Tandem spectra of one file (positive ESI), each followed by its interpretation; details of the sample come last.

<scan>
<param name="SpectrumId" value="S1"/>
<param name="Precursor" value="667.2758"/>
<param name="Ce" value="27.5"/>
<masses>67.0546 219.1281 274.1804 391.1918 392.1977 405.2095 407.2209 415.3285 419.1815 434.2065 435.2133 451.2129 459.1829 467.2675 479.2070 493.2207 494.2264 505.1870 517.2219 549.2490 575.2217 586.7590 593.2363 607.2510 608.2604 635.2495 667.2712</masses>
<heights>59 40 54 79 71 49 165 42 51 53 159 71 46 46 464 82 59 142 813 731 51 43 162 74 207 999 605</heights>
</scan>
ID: Losses from the precursor: CH4O to 635.2495. Small ions: 67.0546 C5H7+.

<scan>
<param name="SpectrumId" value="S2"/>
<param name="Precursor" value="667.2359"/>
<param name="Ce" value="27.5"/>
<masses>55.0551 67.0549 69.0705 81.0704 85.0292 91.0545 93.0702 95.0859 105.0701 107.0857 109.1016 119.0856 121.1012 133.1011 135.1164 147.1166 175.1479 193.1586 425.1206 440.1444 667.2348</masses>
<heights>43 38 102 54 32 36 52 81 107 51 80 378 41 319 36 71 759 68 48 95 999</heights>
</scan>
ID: Formula candidates: C28H44O16P+ 0.33; C33H40NaO13+ 0.12. Small ions: 147.1166 C11H15+, 133.1011 C10H13+, 121.1012 C9H13+, 119.0856 C9H11+, 109.1016 C8H13+, 107.0857 C8H11+, 105.0701 C8H9+, 95.0859 C7H11+, 93.0702 C7H9+, 81.0704 C6H9+, 69.0705 C5H9+, 67.0549 C5H7+.

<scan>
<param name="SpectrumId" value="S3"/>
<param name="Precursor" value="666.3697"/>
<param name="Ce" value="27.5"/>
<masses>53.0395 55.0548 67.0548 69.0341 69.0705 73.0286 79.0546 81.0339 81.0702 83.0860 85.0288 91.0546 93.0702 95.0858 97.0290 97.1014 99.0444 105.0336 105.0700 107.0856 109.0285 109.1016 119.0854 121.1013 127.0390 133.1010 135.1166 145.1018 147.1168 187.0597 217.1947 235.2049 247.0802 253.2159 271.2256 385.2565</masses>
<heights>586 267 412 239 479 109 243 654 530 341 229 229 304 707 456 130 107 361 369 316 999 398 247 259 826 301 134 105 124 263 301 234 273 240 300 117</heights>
<annotation>"C4H5+" "C4H7+" "C5H7+" "C4H5O+" "C5H9+" "C3H5O2+" "C6H7+" "C5H5O+" "C6H9+" "C6H11+" "C4H5O2+" "C7H7+" "C7H9+" "C7H11+" "C5H5O2+" "C7H13+" "C5H7O2+" "C7H5O+" "C8H9+" "C8H11+" "C6H5O2+" "C8H13+" "C9H11+" "C9H13+" "C6H7O3+" "C10H13+" "C10H15+" "C11H13+" "C11H15+" "C8H11O5+" "C16H25+" "" "" "C16H29O2+" "" ""</annotation>
</scan>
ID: Tentative composition C31H56NO14+.
Structure candidates for C31H52O14 [M+NH4]+, most likely first: CC(CCCCCCC=CCCCCCCCC(=O)O)OC1OC(CO)C2OC(=O)C3(OC(CO)C(O)C(O)C3O)OC1C2O 0.21; none of these 0.79

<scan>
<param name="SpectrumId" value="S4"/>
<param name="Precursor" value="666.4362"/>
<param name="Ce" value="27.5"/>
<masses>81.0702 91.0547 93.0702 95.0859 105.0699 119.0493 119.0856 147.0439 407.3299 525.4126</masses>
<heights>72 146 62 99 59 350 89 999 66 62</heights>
<annotation>"C6H9+" "C7H7+" "C7H9+" "C7H11+" "C8H9+" "C8H7O+" "C9H11+" "C9H7O2+" "C29H43O+" ""</annotation>
</scan>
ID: C40H60NO7+; most likely C40H56O7 as [M+NH4]+. No structure assigned.

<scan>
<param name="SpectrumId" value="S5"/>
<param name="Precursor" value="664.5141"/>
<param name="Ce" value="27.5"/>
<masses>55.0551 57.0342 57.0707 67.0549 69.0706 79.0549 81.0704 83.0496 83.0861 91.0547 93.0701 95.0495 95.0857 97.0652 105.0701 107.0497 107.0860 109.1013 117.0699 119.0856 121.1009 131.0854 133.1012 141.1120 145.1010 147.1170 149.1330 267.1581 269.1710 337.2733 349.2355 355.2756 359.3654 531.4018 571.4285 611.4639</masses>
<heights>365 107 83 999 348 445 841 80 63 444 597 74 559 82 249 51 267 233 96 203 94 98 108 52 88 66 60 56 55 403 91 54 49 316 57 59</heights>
<annotation>"C4H7+" "C3H5O+" "C4H9+" "C5H7+" "C5H9+" "C6H7+" "C6H9+" "C5H7O+" "C6H11+" "C7H7+" "C7H9+" "C6H7O+" "C7H11+" "C6H9O+" "C8H9+" "C7H7O+" "C8H11+" "C8H13+" "C9H9+" "C9H11+" "C9H13+" "C10H11+" "C10H13+" "" "C11H13+" "C11H15+" "C11H17+" "" "" "C21H37O3+" "" "" "" "" "" ""</annotation>
</scan>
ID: Tentative composition C39H70NO7+.

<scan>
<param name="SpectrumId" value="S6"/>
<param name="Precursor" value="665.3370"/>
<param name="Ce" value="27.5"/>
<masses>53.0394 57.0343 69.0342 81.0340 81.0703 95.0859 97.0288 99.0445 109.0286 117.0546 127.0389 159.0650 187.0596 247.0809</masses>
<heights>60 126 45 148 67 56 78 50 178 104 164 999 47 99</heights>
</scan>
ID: Formula candidates: C31H53O15+ 0.78. If right, neutral C31H52O15, [M+H]+. If C31H53O15+: assigned ions: 247.0809 C10H15O7+, 187.0596 C8H11O5+, 159.0650 C7H11O4+, 127.0389 C6H7O3+, 117.0546 C5H9O3+, 109.0286 C6H5O2+, 99.0445 C5H7O2+, 97.0288 C5H5O2+, 95.0859 C7H11+, 81.0703 C6H9+, 81.0340 C5H5O+, 69.0342 C4H5O+, 57.0343 C3H5O+, 53.0394 C4H5+.

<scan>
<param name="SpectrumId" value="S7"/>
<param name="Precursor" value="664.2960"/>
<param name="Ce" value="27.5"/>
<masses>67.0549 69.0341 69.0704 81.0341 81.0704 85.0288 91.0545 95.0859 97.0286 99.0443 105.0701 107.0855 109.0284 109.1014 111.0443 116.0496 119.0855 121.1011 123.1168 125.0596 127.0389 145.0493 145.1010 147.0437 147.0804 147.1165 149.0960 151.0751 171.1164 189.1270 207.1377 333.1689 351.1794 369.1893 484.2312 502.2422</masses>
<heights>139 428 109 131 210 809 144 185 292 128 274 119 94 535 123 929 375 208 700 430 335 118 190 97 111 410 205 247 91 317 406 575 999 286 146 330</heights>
<annotation>"C5H7+" "C4H5O+" "C5H9+" "C5H5O+" "C6H9+" "C4H5O2+" "C7H7+" "C7H11+" "C5H5O2+" "C5H7O2+" "C8H9+" "C8H11+" "C6H5O2+" "C8H13+" "C6H7O2+" "" "C9H11+" "C9H13+" "C9H15+" "C7H9O2+" "C6H7O3+" "C6H9O4+" "C11H13+" "C9H7O2+" "C10H11O+" "C11H15+" "C10H13O+" "C9H11O2+" "C13H15+" "C13H17O+" "C13H19O2+" "C19H25O5+" "C19H27O6+" "" "C24H36O10+•" ""</annotation>
</scan>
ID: Tentative composition C33H46NO13+.

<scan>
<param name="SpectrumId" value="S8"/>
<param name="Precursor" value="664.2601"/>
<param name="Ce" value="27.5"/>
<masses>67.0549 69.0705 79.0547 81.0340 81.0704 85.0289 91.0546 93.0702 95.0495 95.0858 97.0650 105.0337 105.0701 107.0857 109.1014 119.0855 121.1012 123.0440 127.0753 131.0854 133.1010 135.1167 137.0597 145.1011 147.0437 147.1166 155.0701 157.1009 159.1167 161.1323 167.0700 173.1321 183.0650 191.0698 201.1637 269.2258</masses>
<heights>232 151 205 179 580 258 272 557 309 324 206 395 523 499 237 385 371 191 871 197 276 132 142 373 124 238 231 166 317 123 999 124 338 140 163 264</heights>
<annotation>"C5H7+" "C5H9+" "C6H7+" "C5H5O+" "C6H9+" "C4H5O2+" "C7H7+" "C7H9+" "C6H7O+" "C7H11+" "C6H9O+" "C7H5O+" "C8H9+" "C8H11+" "C8H13+" "C9H11+" "C9H13+" "C7H7O2+" "C7H11O2+" "C10H11+" "C10H13+" "C10H15+" "C8H9O2+" "C11H13+" "C9H7O2+" "C11H15+" "C8H11O3+" "C12H13+" "C12H15+" "C12H17+" "C9H11O3+" "C13H17+" "C9H11O4+" "C11H11O3+" "C15H21+" "C20H29+"</annotation>
</scan>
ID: Tentative composition C32H42NO14+.

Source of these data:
Species named by the depositors: Prunus persica
Mass spectrometer: Q Exactive
Title: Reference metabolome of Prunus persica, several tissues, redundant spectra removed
